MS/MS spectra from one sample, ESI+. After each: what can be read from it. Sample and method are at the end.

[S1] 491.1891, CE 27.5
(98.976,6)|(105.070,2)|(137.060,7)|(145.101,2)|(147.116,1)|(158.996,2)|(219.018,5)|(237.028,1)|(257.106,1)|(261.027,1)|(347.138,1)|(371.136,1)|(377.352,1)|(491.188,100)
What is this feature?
Small ions: 145.101 C11H13+, 105.070 C8H9+. No confident formula. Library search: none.

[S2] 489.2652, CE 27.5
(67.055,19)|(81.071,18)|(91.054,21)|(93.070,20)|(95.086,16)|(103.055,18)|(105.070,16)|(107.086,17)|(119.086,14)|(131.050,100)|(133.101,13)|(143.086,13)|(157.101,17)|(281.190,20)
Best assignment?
Small ions: 157.101 C12H13+, 143.086 C11H11+, 133.101 C10H13+, 119.086 C9H11+, 105.070 C8H9+, 103.055 C8H7+, 95.086 C7H11+, 93.070 C7H9+, 91.054 C7H7+. No confident formula. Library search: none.

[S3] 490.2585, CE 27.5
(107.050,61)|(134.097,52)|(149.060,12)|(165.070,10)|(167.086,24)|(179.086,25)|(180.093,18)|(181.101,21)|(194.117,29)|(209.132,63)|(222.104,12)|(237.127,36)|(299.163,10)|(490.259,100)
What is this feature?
Best ion formula, uncertain: C30H36NO5+. Estimated probability 0.79.
Peak assignments: 107.050: C7H7O+; 134.097: C9H12N+; 149.060: C9H9O2+; 165.070: C13H9+; 167.086: C13H11+; 179.086: C14H11+; 180.093: C14H12+•; 181.101: C14H13+; 194.117: C11H16NO2+; 209.132: C16H17+; 222.104: C16H14O+•; 237.127: C17H17O+; 490.259: C30H36NO5+ (precursor)

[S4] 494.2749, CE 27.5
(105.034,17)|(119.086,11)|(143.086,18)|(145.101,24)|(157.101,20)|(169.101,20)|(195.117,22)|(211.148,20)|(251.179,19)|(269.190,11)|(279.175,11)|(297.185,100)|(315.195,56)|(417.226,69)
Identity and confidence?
C26H40NO8+; most likely C26H36O8 as [M+NH4]+. No structure assigned. Class: Prenol lipids. Estimated probability 0.83.
Peak assignments: 105.034: C7H5O+; 119.086: C9H11+; 143.086: C11H11+; 145.101: C11H13+; 157.101: C12H13+; 169.101: C13H13+; 195.117: C15H15+; 211.148: C16H19+; 251.179: C19H23+; 269.190: C19H25O+; 297.185: C20H25O2+ loss of C6H15NO6; 315.195: C20H27O3+ loss of C6H13NO5

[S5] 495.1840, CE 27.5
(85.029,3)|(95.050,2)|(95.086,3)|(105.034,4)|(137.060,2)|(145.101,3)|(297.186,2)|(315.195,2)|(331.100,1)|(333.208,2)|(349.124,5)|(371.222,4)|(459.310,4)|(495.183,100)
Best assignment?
Best ion formula, uncertain: C22H32NaO11+. Estimated probability 0.59.
Peak assignments: 85.029: C4H5O2+; 95.050: C6H7O+; 95.086: C7H11+; 105.034: C7H5O+; 137.060: C8H9O2+; 145.101: C11H13+; 297.186: C20H25O2+ loss of C2H7NaO9; 315.195: C20H27O3+ loss of C2H5NaO8; 331.100: C12H20NaO9+ loss of C10H12O2; 495.183: C22H32NaO11+ (precursor)

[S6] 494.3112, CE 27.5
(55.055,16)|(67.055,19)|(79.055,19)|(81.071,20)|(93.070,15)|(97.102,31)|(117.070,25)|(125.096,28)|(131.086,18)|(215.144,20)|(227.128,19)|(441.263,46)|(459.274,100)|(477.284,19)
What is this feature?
C27H44NO7+; most likely C27H40O7 as [M+NH4]+. No structure assigned. Estimated probability 0.89.
Peak assignments: 55.055: C4H7+; 67.055: C5H7+; 79.055: C6H7+; 81.071: C6H9+; 93.070: C7H9+; 97.102: C7H13+; 117.070: C9H9+; 125.096: C8H13O+; 131.086: C10H11+; 215.144: C15H19O+; 227.128: C12H19O4+; 441.263: C27H37O5+ loss of 2 H2O + NH3; 459.274: C27H39O6+ loss of H2O + NH3; 477.284: C27H41O7+ loss of NH3

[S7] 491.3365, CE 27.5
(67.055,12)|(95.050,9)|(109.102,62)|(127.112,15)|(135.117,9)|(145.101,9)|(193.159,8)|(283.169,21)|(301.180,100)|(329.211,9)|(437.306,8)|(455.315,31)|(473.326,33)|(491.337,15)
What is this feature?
[M+H-H2O]+ of C29H48O7; a weak lead is Rapisterone C, CCC(CC(O)C(C)(O)C1CCC2(O)C3=CC(=O)C4CC(O)C(O)CC4(C)C3CCC12C)C(C)(C)O or something close to it. Estimated probability 0.52.
Peak assignments: 67.055: C5H7+; 95.050: C6H7O+; 109.102: C8H13+; 127.112: C8H15O+; 135.117: C10H15+; 145.101: C11H13+; 193.159: C13H21O+; 301.180: C19H25O3+ loss of C10H22O3; 329.211: C21H29O3+ loss of C8H18O3; 437.306: C29H41O3+ loss of 3 H2O; 455.315: C29H43O4+ loss of 2 H2O; 473.326: C29H45O5+ loss of H2O; 491.337: C29H47O6+ (precursor)
Candidates, with the chance of each: Rapisterone C, CCC(CC(O)C(C)(O)C1CCC2(O)C3=CC(=O)C4CC(O)C(O)CC4(C)C3CCC12C)C(C)(C)O as [M+H-H2O]+, p=0.13; C=C(CO)C(CC)CC(O)C(C)C1CCC2(O)C3=CC(=O)C4CC(O)C(O)CC4(C)C3CCC12C as [M+H]+, p=0.03; other, p=0.84

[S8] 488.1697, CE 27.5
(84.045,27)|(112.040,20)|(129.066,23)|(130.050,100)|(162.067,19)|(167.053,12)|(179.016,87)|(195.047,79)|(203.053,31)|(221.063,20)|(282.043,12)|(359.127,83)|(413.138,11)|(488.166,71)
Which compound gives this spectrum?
Neutral losses: C2H5NO2 to 413.138, C5H7NO3 to 359.127. Small ions: 130.050 C5H8NO3+, 129.066 C5H9N2O2+, 112.040 C5H6NO2+. Tentative formulas, best first: C20H30N3O9S+, score 0.41. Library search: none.

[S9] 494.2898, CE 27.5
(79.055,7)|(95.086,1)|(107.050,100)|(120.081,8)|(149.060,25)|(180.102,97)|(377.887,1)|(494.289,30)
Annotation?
Best ion formula, uncertain: C30H40NO5+. Estimated probability 0.73.
Peak assignments: 79.055: C6H7+; 107.050: C7H7O+; 120.081: C8H10N+; 149.060: C9H9O2+; 180.102: C10H14NO2+; 494.289: C30H40NO5+ (precursor)

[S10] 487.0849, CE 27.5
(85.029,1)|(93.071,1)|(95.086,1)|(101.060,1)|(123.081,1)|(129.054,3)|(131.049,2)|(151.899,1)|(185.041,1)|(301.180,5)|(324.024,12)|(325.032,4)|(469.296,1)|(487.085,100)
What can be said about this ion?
[M+Na]+ of C21H20O12; a weak lead is Hyperoside, O=c1c(OC2OC(CO)C(O)C(O)C2O)c(-c2ccc(O)c(O)c2)oc2cc(O)cc(O)c12 or something close to it. Estimated probability 0.63.
Peak assignments: 85.029: C4H5O2+; 93.071: C7H9+; 95.086: C7H11+; 101.060: C5H9O2+; 123.081: C8H11O+; 129.054: C6H9O3+; 131.049: C9H7O+; 324.024: C15H9NaO7+•; 325.032: C15H10NaO7+ loss of C6H10O5; 487.085: C21H20NaO12+ (precursor)
Candidates for C21H20O12 [M+Na]+, with the chance of each: Hyperoside, O=c1c(OC2OC(CO)C(O)C(O)C2O)c(-c2ccc(O)c(O)c2)oc2cc(O)cc(O)c12, p=0.19; Spiraeoside, O=c1c(O)c(-c2ccc(OC3OC(CO)C(O)C(O)C3O)c(O)c2)oc2cc(O)cc(O)c12, p=0.07; Isoquercitroside, O=c1c(OC2OC(C(O)CO)C(O)C2O)c(-c2ccc(O)c(O)c2)oc2cc(O)cc(O)c12, p=0.07; O=c1c(OC2OCC(O)C(O)C2(O)CO)c(-c2ccc(O)c(O)c2)oc2cc(O)cc(O)c12, p=0.05; O=c1oc2cc(O)cc(O)c2c(-c2ccc(O)c(O)c2)c1OC1OC(CO)C(O)C(O)C1O, p=0.03; other, p=0.59

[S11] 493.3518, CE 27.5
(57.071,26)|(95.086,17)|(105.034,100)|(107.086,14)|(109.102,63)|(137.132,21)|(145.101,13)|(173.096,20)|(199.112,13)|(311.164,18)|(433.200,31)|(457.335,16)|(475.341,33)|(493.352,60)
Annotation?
Best ion formula, uncertain: C29H49O6+. Estimated probability 0.88.
Peak assignments: 57.071: C4H9+; 95.086: C7H11+; 105.034: C7H5O+; 107.086: C8H11+; 109.102: C8H13+; 137.132: C10H17+; 145.101: C11H13+; 173.096: C12H13O+; 199.112: C14H15O+; 493.352: C29H49O6+ (precursor)

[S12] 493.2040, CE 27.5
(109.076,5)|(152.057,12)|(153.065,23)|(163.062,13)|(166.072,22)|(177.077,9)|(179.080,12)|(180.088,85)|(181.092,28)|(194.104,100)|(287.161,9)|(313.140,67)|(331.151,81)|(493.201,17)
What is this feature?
Best ion formula, uncertain: C21H29N6O8+. Estimated probability 0.88.
Peak assignments: 109.076: C6H9N2+; 152.057: C5H6N5O+; 153.065: C5H7N5O+•; 163.062: C7H7N4O+; 166.072: C6H8N5O+; 180.088: C7H10N5O+; 194.104: C8H12N5O+; 493.201: C21H29N6O8+ (precursor)

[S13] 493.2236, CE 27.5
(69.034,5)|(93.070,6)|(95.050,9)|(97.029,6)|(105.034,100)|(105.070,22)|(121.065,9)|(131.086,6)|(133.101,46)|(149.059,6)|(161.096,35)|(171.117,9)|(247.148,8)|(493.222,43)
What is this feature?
Best ion formula, uncertain: C30H29N4O3+. Estimated probability 0.60.
Peak assignments: 69.034: C4H5O+; 93.070: C7H9+; 95.050: C6H7O+; 97.029: C5H5O2+; 105.034: C7H5O+; 105.070: C8H9+; 121.065: C8H9O+; 131.086: C10H11+; 133.101: C10H13+; 149.059: C9H9O2+; 161.096: C11H13O+; 171.117: C13H15+; 247.148: C19H19+; 493.222: C30H29N4O3+ (precursor)

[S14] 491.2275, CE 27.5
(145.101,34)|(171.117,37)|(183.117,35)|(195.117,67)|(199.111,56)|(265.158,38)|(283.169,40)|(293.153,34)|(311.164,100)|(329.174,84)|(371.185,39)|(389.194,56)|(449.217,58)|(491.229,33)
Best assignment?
C26H35O9+; most likely C26H34O9 as [M+H]+. No structure assigned. Estimated probability 0.76.
Peak assignments: 145.101: C11H13+; 171.117: C13H15+; 183.117: C14H15+; 195.117: C15H15+; 199.111: C14H15O+; 265.158: C19H21O+; 283.169: C19H23O2+; 293.153: C20H21O2+ loss of C6H14O7; 311.164: C20H23O3+ loss of C6H12O6; 371.185: C22H27O5+ loss of C4H8O4; 449.217: C24H33O8+ loss of C2H2O; 491.229: C26H35O9+ (precursor)
Candidates for C26H34O9 [M+H]+, with the chance of each: CC(=O)OCC1=CC2C3C(C)(C)C3(OC(C)=O)C(OC(C)=O)C(C)C2(O)C2C=C(C)C(=O)C2(O)C1, p=0.37; Crassolide, C=C1C(=O)OC2C1C(OC(C)=O)CC(C)=CCC(OC(C)=O)C(C)=CCC(OC(C)=O)C1(C)OC21, p=0.03; other, p=0.60

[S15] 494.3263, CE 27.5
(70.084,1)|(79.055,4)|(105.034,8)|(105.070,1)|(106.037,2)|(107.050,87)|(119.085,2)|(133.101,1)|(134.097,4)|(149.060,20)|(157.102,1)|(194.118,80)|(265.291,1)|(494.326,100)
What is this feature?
Best ion formula, uncertain: C31H44NO4+. Estimated probability 0.88.
Peak assignments: 79.055: C6H7+; 105.034: C7H5O+; 107.050: C7H7O+; 134.097: C9H12N+; 149.060: C9H9O2+; 194.118: C11H16NO2+; 494.326: C31H44NO4+ (precursor)

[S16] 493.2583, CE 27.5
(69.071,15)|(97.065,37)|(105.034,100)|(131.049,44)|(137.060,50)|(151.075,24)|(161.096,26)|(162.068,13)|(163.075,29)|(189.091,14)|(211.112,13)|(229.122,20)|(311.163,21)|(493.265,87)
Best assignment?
Small ions: 151.075 C9H11O2+. No confident formula. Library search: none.

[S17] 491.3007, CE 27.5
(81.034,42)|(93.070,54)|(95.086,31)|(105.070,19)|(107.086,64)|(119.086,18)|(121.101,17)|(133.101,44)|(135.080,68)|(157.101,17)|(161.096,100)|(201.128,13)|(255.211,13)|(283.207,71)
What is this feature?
Best ion formula, uncertain: C28H43O7+. Estimated probability 0.81.
Peak assignments: 81.034: C5H5O+; 93.070: C7H9+; 95.086: C7H11+; 105.070: C8H9+; 107.086: C8H11+; 119.086: C9H11+; 121.101: C9H13+; 133.101: C10H13+; 135.080: C9H11O+; 157.101: C12H13+; 161.096: C11H13O+; 201.128: C14H17O+; 255.211: C19H27+; 283.207: C20H27O+

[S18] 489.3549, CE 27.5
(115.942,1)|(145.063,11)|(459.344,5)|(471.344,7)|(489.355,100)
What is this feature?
Best ion formula, uncertain: C28H50NaO5+. Estimated probability 0.61.
Peak assignments: 145.063: C8H10NaO+; 459.344: C27H48NaO4+ loss of CH2O; 471.344: C28H48NaO4+ loss of H2O; 489.355: C28H50NaO5+ (precursor)

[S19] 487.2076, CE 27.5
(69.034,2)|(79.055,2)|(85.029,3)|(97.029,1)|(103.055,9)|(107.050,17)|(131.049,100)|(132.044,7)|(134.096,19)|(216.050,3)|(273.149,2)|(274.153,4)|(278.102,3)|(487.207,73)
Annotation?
Tentative formulas, best first: C25H31N2O8+, score 0.87. If right, neutral C25H30N2O8, [M+H]+. Assuming C25H31N2O8+: fragments: 134.096 C9H12N+, 132.044 C8H6NO+, 131.049 C9H7O+, 107.050 C7H7O+, 103.055 C8H7+. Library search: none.

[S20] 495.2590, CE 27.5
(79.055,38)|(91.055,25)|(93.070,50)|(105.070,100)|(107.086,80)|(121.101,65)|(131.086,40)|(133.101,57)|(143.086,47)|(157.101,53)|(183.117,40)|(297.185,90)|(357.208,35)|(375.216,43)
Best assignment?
C26H39O9+; most likely C26H38O9 as [M+H]+. No structure assigned. Estimated probability 0.81.
Peak assignments: 79.055: C6H7+; 91.055: C7H7+; 93.070: C7H9+; 105.070: C8H9+; 107.086: C8H11+; 121.101: C9H13+; 131.086: C10H11+; 133.101: C10H13+; 143.086: C11H11+; 157.101: C12H13+; 183.117: C14H15+; 297.185: C20H25O2+ loss of C6H14O7; 375.216: C22H31O5+ loss of C4H8O4

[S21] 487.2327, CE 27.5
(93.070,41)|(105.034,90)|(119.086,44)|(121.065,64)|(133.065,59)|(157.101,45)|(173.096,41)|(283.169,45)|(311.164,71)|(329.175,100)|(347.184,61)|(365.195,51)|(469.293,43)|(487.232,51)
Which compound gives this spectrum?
C27H35O8+; most likely C27H34O8 as [M+H]+. No structure assigned. Estimated probability 0.73.
Peak assignments: 93.070: C7H9+; 105.034: C7H5O+; 119.086: C9H11+; 121.065: C8H9O+; 133.065: C9H9O+; 157.101: C12H13+; 173.096: C12H13O+; 283.169: C19H23O2+; 311.164: C20H23O3+ loss of C7H12O5; 329.175: C20H25O4+ loss of C7H10O4; 365.195: C20H29O6+ loss of C7H6O2; 487.232: C27H35O8+ (precursor)

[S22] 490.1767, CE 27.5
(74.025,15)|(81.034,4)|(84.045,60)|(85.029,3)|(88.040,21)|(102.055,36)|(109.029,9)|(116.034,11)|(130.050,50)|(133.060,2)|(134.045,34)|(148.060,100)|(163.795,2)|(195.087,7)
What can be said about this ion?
Small ions: 148.060 C5H10NO4+, 130.050 C5H8NO3+, 116.034 C4H6NO3+, 109.029 C6H5O2+, 102.055 C4H8NO2+, 84.045 C4H6NO+. No confident formula. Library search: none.

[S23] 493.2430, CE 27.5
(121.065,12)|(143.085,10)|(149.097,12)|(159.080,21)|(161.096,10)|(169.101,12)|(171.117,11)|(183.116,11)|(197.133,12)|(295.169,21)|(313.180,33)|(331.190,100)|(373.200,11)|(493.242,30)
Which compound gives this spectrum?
Best ion formula, uncertain: C26H37O9+. Estimated probability 0.84.
Peak assignments: 121.065: C8H9O+; 143.085: C11H11+; 149.097: C10H13O+; 159.080: C11H11O+; 161.096: C11H13O+; 169.101: C13H13+; 171.117: C13H15+; 183.116: C14H15+; 197.133: C15H17+; 295.169: C20H23O2+ loss of C6H14O7; 313.180: C20H25O3+ loss of C6H12O6; 331.190: C20H27O4+ loss of C6H10O5; 493.242: C26H37O9+ (precursor)

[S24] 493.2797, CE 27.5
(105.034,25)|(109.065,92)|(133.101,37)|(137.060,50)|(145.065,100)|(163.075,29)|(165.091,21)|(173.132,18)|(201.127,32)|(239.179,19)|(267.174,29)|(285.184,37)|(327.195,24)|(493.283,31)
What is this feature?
Best ion formula, uncertain: C27H41O8+. Estimated probability 0.85.
Peak assignments: 105.034: C7H5O+; 109.065: C7H9O+; 133.101: C10H13+; 137.060: C8H9O2+; 145.065: C10H9O+; 163.075: C10H11O2+; 165.091: C10H13O2+; 173.132: C13H17+; 201.127: C14H17O+; 239.179: C18H23+; 267.174: C19H23O+; 285.184: C19H25O2+; 327.195: C21H27O3+ loss of C6H14O5; 493.283: C27H41O8+ (precursor)

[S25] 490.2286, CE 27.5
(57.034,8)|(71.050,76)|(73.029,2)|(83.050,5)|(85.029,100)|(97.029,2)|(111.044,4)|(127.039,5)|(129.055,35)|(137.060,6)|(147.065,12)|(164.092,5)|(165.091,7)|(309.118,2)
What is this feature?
[M+NH4]+ of C22H32O11; a weak lead is Eugenol rutinoside, C=CCc1ccc(OC2OC(COC3OC(C)C(O)C(O)C3O)C(O)C(O)C2O)c(OC)c1 or something close to it. Estimated probability 0.52.
Peak assignments: 57.034: C3H5O+; 71.050: C4H7O+; 83.050: C5H7O+; 85.029: C4H5O2+; 127.039: C6H7O3+; 129.055: C6H9O3+; 137.060: C8H9O2+; 147.065: C6H11O4+; 164.092: C6H14NO4+; 165.091: C10H13O2+
Candidates for C22H32O11 [M+NH4]+, with the chance of each: Eugenol rutinoside, C=CCc1ccc(OC2OC(COC3OC(C)C(O)C(O)C3O)C(O)C(O)C2O)c(OC)c1, p=0.35; other, p=0.65

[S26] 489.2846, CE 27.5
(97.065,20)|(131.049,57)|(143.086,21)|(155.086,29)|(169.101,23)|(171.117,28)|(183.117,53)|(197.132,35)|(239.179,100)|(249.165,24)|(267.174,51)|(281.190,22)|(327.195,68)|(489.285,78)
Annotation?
Best ion formula, uncertain: C28H41O7+. Estimated probability 0.90.
Peak assignments: 97.065: C6H9O+; 131.049: C9H7O+; 143.086: C11H11+; 155.086: C12H11+; 169.101: C13H13+; 171.117: C13H15+; 183.117: C14H15+; 197.132: C15H17+; 239.179: C18H23+; 267.174: C19H23O+; 281.190: C20H25O+; 327.195: C21H27O3+ loss of C7H14O4; 489.285: C28H41O7+ (precursor)

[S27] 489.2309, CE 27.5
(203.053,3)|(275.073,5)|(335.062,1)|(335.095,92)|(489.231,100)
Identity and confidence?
C21H38NaO11+; most likely C21H38O11 as [M+Na]+. No structure assigned. Estimated probability 0.82.
Peak assignments: 275.073: C9H16NaO8+; 335.095: C11H20NaO10+ loss of C10H18O; 489.231: C21H38NaO11+ (precursor)
Candidates for C21H38O11 [M+Na]+, with the chance of each: CC(=CCOC1OC(COC2OC(CO)C(O)C2O)C(O)C(O)C1O)CCCC(C)(C)O, p=0.33; other, p=0.67

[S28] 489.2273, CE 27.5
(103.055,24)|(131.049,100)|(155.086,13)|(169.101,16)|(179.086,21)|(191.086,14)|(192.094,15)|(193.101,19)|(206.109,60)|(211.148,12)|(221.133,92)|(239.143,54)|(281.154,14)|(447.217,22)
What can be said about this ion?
Best ion formula, uncertain: C30H33O6+. Estimated probability 0.60.
Peak assignments: 103.055: C8H7+; 131.049: C9H7O+; 155.086: C12H11+; 169.101: C13H13+; 179.086: C14H11+; 191.086: C15H11+; 192.094: C15H12+•; 193.101: C15H13+; 206.109: C16H14+•; 211.148: C16H19+; 221.133: C17H17+; 239.143: C17H19O+; 281.154: C19H21O2+; 447.217: C28H31O5+ loss of C2H2O

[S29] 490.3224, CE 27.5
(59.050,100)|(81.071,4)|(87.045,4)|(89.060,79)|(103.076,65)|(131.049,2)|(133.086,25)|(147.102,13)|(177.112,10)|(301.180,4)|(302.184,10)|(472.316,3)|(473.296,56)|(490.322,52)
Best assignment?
Likely COCCOCCOCCOCCOCCOCCOCCOCCOCCOCCO (C21H44O11, [M+NH4]+). Class: Organooxygen compounds. Estimated probability 0.73.
Peak assignments: 59.050: C3H7O+; 87.045: C4H7O2+; 89.060: C4H9O2+; 103.076: C5H11O2+ from *CCOCCOC; 133.086: C6H13O3+; 147.102: C7H15O3+ from *CCOCCOCCOC; 177.112: C8H17O4+; 473.296: C21H45O11+ loss of NH3; 490.322: C21H48NO11+ (precursor)
Candidates for C21H44O11 [M+NH4]+, with the chance of each: COCCOCCOCCOCCOCCOCCOCCOCCOCCOCCO, p=0.73; other, p=0.27

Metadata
Study organism: Taxus wallichiana var. chinensis
Acquired on: Q Exactive
Study: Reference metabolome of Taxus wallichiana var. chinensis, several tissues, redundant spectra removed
